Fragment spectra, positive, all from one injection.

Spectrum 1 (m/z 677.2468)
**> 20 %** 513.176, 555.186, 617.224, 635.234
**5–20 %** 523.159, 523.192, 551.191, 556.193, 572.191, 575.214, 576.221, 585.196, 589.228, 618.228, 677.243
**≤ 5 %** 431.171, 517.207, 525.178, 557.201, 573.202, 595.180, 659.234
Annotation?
Losses from the precursor: C2H2O to 635.234, C2H4O2 to 617.224. No formula scored well. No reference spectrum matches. RT = 1.6 min

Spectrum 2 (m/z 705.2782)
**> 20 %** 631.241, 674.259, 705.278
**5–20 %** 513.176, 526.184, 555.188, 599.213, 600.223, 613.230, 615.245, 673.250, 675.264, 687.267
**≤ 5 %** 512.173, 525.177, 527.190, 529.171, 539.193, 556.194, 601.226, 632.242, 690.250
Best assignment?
Losses from the precursor: H2O to 687.267, CH4O to 673.250. Tentative formulas, best first: C35H45O15+ 0.55. Top candidate: [M+H]+ of C35H44O15. Under C35H45O15+: fragment formulas: 687.267 C35H43O14+, 673.250 C34H41O14+, 631.241 C32H39O13+, 615.245 C32H39O12+, 613.230 C32H37O12+, 599.213 C31H35O12+, 555.188 C29H31O11+, 529.171 C27H29O11+, 513.176 C27H29O10+. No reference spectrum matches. RT = 1.6 min

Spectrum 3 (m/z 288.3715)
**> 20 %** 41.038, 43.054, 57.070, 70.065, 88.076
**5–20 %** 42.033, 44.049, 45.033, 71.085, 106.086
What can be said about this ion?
Small ions: 88.076 C4H10NO+, 71.085 C5H11+, 70.065 C4H8N+, 57.070 C4H9+, 45.033 C2H5O+, 44.049 C2H6N+, 43.054 C3H7+, 42.033 C2H4N+, 41.038 C3H5+. Often a marker: 70.065 (proline immonium); isomers are possible. No formula scored well. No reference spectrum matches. RT = 1.6 min

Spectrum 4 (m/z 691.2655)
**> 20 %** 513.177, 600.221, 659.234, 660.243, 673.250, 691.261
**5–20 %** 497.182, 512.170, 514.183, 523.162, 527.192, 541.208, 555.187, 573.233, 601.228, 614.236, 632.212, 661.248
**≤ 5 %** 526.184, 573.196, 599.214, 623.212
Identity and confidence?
Tentative formulas, best first: C38H40N2NaO9+ 0.09. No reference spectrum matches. RT = 1.7 min

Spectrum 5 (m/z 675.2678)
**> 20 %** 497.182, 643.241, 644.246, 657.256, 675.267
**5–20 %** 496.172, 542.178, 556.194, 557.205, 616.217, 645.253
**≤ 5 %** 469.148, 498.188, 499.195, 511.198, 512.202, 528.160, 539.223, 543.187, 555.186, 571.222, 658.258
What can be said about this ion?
Losses from the precursor: H2O to 657.256, CH2O to 645.253, CH4O to 643.241. Tentative formulas, best first: C34H43O14+ 0.44. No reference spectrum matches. RT = 1.8 min

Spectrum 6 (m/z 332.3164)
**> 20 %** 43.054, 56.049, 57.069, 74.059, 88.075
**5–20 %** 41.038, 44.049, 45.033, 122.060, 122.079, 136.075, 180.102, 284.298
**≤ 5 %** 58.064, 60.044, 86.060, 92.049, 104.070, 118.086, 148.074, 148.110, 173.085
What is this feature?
Likely formula C19H41NO3 ([M+H]+, ion C19H42NO3+). Class: Organonitrogen compounds. (p = 0.84). RT = 1.8 min.
Assigned peaks: 118.086 C5H12NO2+; 88.075 C4H10NO+; 74.059 C3H8NO+; 60.044 C2H6NO+; 58.064 C3H8N+; 57.069 C4H9+; 56.049 C3H6N+; 45.033 C2H5O+; 44.049 C2H6N+; 43.054 C3H7+; 41.038 C3H5+
Ranked candidates for C19H41NO3 [M+H]+: CCCCCCCCCCCCCCC[N+]([O-])(CCO)CCO (in silico): 0.16; none of these: 0.84

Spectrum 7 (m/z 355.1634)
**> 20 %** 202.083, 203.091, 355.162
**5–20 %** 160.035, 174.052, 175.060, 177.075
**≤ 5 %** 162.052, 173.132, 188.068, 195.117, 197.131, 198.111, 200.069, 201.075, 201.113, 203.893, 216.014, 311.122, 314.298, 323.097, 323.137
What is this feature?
Losses from the precursor: CH4O to 323.137. Small ions: 173.132 C13H17+. No formula scored well. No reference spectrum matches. RT = 1.8 min

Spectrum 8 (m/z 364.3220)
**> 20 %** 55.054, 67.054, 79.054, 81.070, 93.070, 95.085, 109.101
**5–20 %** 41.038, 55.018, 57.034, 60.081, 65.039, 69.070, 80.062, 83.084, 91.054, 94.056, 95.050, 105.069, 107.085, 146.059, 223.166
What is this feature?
Likely formula C23H42NO2 ([M]+, ion C23H42NO2+). Class: Organonitrogen compounds. (p = 0.90). RT = 1.8 min.
Assigned peaks: 109.101 C8H13+; 107.085 C8H11+; 105.069 C8H9+; 95.085 C7H11+; 95.050 C6H7O+; 93.070 C7H9+; 91.054 C7H7+; 83.084 C6H11+; 81.070 C6H9+; 79.054 C6H7+; 69.070 C5H9+; 67.054 C5H7+; 65.039 C5H5+; 60.081 C3H10N+; 57.034 C3H5O+; 55.054 C4H7+; 55.018 C3H3O+; 41.038 C3H5+

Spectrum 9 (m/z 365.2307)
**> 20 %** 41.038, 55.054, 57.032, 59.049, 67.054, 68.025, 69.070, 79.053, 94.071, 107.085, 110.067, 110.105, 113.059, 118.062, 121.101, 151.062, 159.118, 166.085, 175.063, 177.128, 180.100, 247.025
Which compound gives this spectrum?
Best ion formula, uncertain: C21H33O5+. (p = 0.80). RT = 1.9 min.
Assigned peaks: 177.128 C12H17O+; 159.118 C12H15+; 121.101 C9H13+; 113.059 C6H9O2+; 107.085 C8H11+; 79.053 C6H7+; 69.070 C5H9+; 67.054 C5H7+; 59.049 C3H7O+; 57.032 C3H5O+; 55.054 C4H7+; 41.038 C3H5+

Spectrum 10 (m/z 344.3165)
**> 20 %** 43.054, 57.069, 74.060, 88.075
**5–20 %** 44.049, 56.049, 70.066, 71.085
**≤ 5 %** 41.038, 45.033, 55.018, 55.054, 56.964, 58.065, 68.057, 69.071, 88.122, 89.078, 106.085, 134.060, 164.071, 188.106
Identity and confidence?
Likely formula C20H41NO3 ([M+H]+, ion C20H42NO3+). (p = 0.82). RT = 1.9 min.
Assigned peaks: 88.075 C4H10NO+; 74.060 C3H8NO+; 71.085 C5H11+; 70.066 C4H8N+; 57.069 C4H9+; 56.049 C3H6N+; 44.049 C2H6N+; 43.054 C3H7+

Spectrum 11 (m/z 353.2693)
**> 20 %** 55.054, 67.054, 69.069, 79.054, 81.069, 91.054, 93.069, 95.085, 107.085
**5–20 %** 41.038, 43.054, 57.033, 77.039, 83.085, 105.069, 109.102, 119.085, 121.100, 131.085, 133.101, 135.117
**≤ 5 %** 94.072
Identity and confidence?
Probably MG 18:3, C21H36O4, as [M+H]+. (p = 0.78). RT = 2.0 min.
Assigned peaks: 135.117 C10H15+; 133.101 C10H13+; 131.085 C10H11+; 121.100 C9H13+; 119.085 C9H11+; 109.102 C8H13+; 107.085 C8H11+; 105.069 C8H9+; 95.085 C7H11+; 93.069 C7H9+; 91.054 C7H7+; 83.085 C6H11+; 81.069 C6H9+; 79.054 C6H7+; 77.039 C6H5+; 69.069 C5H9+; 67.054 C5H7+; 57.033 C3H5O+; 55.054 C4H7+; 43.054 C3H7+; 41.038 C3H5+

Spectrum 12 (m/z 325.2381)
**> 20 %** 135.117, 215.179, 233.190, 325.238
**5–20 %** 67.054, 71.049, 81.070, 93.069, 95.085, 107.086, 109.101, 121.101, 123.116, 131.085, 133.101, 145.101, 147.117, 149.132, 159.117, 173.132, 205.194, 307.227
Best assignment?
Probably MG 16:3, C19H32O4, as [M+H]+. (p = 0.86). RT = 2.0 min.
Assigned peaks: 325.238 C19H33O4+ (precursor); 307.227 C19H31O3+ (H2O lost); 233.190 C16H25O+ (C3H8O3 lost); 215.179 C16H23+; 205.194 C15H25+; 173.132 C13H17+; 159.117 C12H15+; 149.132 C11H17+; 147.117 C11H15+; 145.101 C11H13+; 135.117 C10H15+; 133.101 C10H13+; 131.085 C10H11+; 123.116 C9H15+; 121.101 C9H13+; 109.101 C8H13+; 107.086 C8H11+; 95.085 C7H11+; 93.069 C7H9+; 81.070 C6H9+; 71.049 C4H7O+; 67.054 C5H7+

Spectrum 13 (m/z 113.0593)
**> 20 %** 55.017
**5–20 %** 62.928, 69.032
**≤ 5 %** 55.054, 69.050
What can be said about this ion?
Likely formula C6H8O2 ([M+H]+, ion C6H9O2+). (p = 0.73). RT = 2.1 min.
Assigned peaks: 55.017 C3H3O+ (C3H6O lost)

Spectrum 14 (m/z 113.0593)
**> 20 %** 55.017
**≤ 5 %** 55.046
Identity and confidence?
Composition C6H9O2+; not identified further. A better scan would help confirm this. (p = 0.96). RT = 2.1 min.
Assigned peaks: 55.017 C3H3O+ (C3H6O lost)

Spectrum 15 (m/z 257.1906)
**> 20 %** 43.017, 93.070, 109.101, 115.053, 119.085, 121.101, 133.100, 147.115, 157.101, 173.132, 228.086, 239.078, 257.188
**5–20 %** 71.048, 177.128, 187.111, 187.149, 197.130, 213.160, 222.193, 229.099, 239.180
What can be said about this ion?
Composition C18H25O+; not identified further. A better scan would help confirm this. (p = 0.96). RT = 2.1 min.
Assigned peaks: 257.188 C18H25O+ (precursor); 239.180 C18H23+ (H2O lost); 187.149 C14H19+ (C4H6O lost); 187.111 C13H15O+ (C5H10 lost); 177.128 C12H17O+ (C6H8 lost); 173.132 C13H17+ (C5H8O lost); 157.101 C12H13+; 133.100 C10H13+; 121.101 C9H13+; 119.085 C9H11+; 115.053 C9H7+; 109.101 C8H13+; 93.070 C7H9+; 71.048 C4H7O+; 43.017 C2H3O+
Ranked candidates for C18H24O [M+H]+: CC(=O)C=CC=C(C)C=CC1=C(C)C=CCC1(C)C (in silico): 0.11; CC12CCC=C1C1CCC3=CC(=O)CCC3C1CC2: 0.03; CC(=O)C=CC=C(C)C=CC=C(C)C=CC=C(C)C (in silico): 0.03; none of these: 0.83

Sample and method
Organism: Thapsia garganica
Preparation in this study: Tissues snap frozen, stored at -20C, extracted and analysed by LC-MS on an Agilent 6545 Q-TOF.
Title: Thapsia Chemical Defense
MassIVE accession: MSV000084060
